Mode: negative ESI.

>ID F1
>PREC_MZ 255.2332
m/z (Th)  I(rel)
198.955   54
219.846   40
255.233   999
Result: Composition C16H31O2-; not identified further. A better scan would help confirm this. Elutes at 7.5 min. Collision energy 77.

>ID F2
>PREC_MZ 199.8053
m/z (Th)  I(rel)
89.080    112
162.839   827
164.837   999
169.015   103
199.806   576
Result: Reads as inorganic or metal-containing ion. Estimated probability 0.65. Elutes at 7.4 min. Collision energy 77.

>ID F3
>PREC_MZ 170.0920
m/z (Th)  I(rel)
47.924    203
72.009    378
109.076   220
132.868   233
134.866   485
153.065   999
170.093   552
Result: Precursor loses NH3 to 153.065. Elutes at 7.4 min. Collision energy 77.

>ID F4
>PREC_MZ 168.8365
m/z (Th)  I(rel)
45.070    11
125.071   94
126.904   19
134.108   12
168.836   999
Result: Reads as inorganic or metal-containing ion. A better scan would help confirm this. Estimated probability 0.78. Elutes at 7.5 min. Collision energy 77.

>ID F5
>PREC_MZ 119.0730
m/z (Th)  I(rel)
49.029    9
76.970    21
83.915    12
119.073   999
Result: Reads as inorganic or metal-containing ion. A better scan would help confirm this. Estimated probability 0.78. Elutes at 7.4 min. Collision energy 77.

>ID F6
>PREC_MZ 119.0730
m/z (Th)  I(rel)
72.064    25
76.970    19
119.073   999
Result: Reads as inorganic or metal-containing ion. A better scan would help confirm this. Estimated probability 0.78. Elutes at 7.5 min. Collision energy 77.

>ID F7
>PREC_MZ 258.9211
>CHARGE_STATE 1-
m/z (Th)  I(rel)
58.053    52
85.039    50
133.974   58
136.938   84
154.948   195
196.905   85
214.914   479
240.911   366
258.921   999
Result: Reads as inorganic or metal-containing ion. Estimated probability 0.80. Elutes at 7.4 min. Collision energy 77.

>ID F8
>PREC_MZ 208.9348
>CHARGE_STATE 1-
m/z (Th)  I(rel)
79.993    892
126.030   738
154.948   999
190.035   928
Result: Ion formula probably C5H3Cl2N2OS-. A better scan would help confirm this. Some main peaks are unassigned, so the spectrum may be mixed. Elutes at 7.5 min. Collision energy 77.

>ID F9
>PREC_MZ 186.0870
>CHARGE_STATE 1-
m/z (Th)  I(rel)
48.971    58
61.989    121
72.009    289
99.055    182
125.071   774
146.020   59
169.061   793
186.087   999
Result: Precursor loses NH3 to 169.061. Elutes at 7.4 min. Collision energy 77.

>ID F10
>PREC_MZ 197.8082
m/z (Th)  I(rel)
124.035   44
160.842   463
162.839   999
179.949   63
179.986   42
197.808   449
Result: Reads as inorganic or metal-containing ion. Estimated probability 0.65. Elutes at 7.5 min. Collision energy 77.

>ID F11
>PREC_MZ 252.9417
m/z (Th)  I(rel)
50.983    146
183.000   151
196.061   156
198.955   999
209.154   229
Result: Reads as inorganic or metal-containing ion. A better scan would help confirm this. Estimated probability 0.78. The spectrum may be mixed. Elutes at 7.5 min. Collision energy 77.

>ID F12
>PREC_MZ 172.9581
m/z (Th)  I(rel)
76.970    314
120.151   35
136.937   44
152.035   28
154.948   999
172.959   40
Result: Reads as inorganic or metal-containing ion. A better scan would help confirm this. Estimated probability 0.78. The spectrum may be mixed. Elutes at 7.4 min. Collision energy 77.

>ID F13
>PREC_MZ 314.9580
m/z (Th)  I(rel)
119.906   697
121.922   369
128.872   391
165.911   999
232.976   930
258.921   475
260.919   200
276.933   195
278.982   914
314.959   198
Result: Reads as inorganic or metal-containing ion. Estimated probability 0.80. Elutes at 7.5 min. Collision energy 77.

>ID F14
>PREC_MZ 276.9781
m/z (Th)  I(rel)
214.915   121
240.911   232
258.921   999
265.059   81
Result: Reads as inorganic or metal-containing ion. Estimated probability 0.80. Elutes at 7.5 min. Collision energy 77.

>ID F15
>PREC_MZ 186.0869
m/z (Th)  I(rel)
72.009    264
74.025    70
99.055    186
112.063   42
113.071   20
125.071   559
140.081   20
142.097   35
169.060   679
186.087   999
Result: Precursor loses NH3 to 169.060. Elutes at 7.5 min. Collision energy 77.

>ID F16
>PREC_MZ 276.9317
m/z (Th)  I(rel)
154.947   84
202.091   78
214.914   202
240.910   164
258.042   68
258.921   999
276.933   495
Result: Precursor loses H2O to 258.921. The spectrum may be mixed. Elutes at 7.5 min. Collision energy 77.

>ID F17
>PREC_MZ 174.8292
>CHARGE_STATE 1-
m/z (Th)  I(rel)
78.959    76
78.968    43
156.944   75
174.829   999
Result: Reads as inorganic or metal-containing ion. A better scan would help confirm this. Estimated probability 0.78. Elutes at 7.5 min. Collision energy 77.

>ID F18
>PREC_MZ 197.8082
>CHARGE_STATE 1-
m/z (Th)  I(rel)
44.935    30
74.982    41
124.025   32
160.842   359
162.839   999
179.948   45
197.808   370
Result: Reads as inorganic or metal-containing ion. Estimated probability 0.65. Elutes at 7.4 min. Collision energy 77.

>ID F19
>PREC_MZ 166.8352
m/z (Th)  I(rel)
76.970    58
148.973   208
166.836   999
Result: Reads as inorganic or metal-containing ion. A better scan would help confirm this. Estimated probability 0.78. Elutes at 7.5 min. Collision energy 77.

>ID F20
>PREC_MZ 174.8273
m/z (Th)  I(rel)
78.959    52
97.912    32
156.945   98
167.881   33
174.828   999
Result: Reads as inorganic or metal-containing ion. Estimated probability 0.65. Elutes at 7.5 min. Collision energy 77.

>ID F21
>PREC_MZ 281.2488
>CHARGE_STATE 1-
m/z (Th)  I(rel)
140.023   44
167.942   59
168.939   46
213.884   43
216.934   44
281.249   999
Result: Composition C18H33O2-; not identified further. Elutes at 7.5 min. Collision energy 77.

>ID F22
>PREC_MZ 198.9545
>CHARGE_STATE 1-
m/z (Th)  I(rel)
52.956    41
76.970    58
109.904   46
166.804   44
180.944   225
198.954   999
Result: Reads as inorganic or metal-containing ion. Estimated probability 0.65. Elutes at 7.4 min. Collision energy 77.

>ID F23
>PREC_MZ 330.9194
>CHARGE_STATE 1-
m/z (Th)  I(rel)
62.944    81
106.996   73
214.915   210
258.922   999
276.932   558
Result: Reads as inorganic or metal-containing ion. Estimated probability 0.80. Elutes at 7.4 min. Collision energy 77.

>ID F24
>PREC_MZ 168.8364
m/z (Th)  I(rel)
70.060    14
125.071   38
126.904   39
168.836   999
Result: Reads as inorganic or metal-containing ion. A better scan would help confirm this. Estimated probability 0.78. Elutes at 7.5 min. Collision energy 77.

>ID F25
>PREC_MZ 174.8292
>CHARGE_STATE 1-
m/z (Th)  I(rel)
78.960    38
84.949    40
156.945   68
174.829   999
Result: Reads as inorganic or metal-containing ion. A better scan would help confirm this. Estimated probability 0.78. Elutes at 7.4 min. Collision energy 77.

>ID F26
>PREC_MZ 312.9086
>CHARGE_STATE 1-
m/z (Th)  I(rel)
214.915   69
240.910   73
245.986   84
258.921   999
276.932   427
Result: Reads as silver adduct ion (AgC8H4N3O2S-). Estimated probability 0.55. Elutes at 7.4 min. Collision energy 77.

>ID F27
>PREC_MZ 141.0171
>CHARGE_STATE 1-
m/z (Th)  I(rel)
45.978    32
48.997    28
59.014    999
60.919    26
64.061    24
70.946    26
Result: Reads as salt cluster ion (C4H6O4Na-). A better scan would help confirm this. Estimated probability 0.95. Elutes at 7.4 min. Collision energy 77.

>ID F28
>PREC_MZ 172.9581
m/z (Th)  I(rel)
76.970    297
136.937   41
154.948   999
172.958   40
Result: Reads as inorganic or metal-containing ion. A better scan would help confirm this. Estimated probability 0.78. The spectrum may be mixed. Elutes at 7.5 min. Collision energy 77.

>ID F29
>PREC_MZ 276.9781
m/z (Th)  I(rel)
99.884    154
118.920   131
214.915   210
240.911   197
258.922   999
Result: Reads as inorganic or metal-containing ion. Estimated probability 0.65. Elutes at 7.4 min. Collision energy 77.

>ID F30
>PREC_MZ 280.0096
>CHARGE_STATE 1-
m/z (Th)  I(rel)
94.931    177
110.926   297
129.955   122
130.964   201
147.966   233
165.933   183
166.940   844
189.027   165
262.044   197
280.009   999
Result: Reads as inorganic or metal-containing ion. Estimated probability 0.80. Elutes at 7.5 min. Collision energy 77.

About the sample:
Species: Escherichia coli
Instrument: Thermo Orbitrap Exploris 240
Material: bacterial cell pellet
Strain: clinical isolate
Treatment: untreated growth control
Time: 2 h
This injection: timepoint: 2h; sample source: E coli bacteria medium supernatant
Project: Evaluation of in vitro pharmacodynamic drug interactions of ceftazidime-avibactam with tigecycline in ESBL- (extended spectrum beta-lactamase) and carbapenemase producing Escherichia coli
